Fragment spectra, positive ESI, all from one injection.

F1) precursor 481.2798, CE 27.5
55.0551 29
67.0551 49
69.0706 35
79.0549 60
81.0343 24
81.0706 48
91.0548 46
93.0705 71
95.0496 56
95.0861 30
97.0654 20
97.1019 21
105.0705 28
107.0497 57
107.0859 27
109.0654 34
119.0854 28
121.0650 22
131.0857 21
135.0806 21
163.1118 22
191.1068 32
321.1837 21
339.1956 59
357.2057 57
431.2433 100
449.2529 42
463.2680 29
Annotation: Fragments with one fitting formula: 163.1118 C11H15O+, 135.0806 C9H11O+, 131.0857 C10H11+, 121.0650 C8H9O+, 119.0854 C9H11+, 109.0654 C7H9O+, 107.0859 C8H11+, 107.0497 C7H7O+, 105.0705 C8H9+, 97.1019 C7H13+, 97.0654 C6H9O+, 95.0861 C7H11+, 95.0496 C6H7O+, 93.0705 C7H9+, 91.0548 C7H7+, 81.0706 C6H9+, 79.0549 C6H7+. Often a marker: 91.0548 (benzyl or tropylium); isomers are possible.

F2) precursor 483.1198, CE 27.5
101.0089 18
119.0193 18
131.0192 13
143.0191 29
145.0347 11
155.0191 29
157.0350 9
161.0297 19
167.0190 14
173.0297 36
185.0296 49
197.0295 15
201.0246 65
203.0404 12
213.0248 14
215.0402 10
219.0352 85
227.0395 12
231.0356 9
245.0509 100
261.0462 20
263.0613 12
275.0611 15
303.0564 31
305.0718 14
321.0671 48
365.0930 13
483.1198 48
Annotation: Neutral losses: C6H10O5 to 321.0671, C6H12O6 to 303.0564. Candidate ion formulas, none certain: C22H24N2NaO7S+ (96% of fragment height).

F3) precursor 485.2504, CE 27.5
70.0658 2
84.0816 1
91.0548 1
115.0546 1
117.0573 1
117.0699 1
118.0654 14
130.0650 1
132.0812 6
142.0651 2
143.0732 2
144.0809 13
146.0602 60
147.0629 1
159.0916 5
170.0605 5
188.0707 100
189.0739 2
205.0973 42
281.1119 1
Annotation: Fragments with one fitting formula: 159.0916 C10H11N2+, 144.0809 C10H10N+, 132.0812 C9H10N+, 118.0654 C8H8N+. Candidate ion formulas, none certain: C24H41N2O4S2+ (96% of fragment height).

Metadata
Source given for the study: Solanum nigrum
Instrument: Q Exactive
Title: Reference metabolome of Solanum nigrum, several tissues, redundant spectra removed
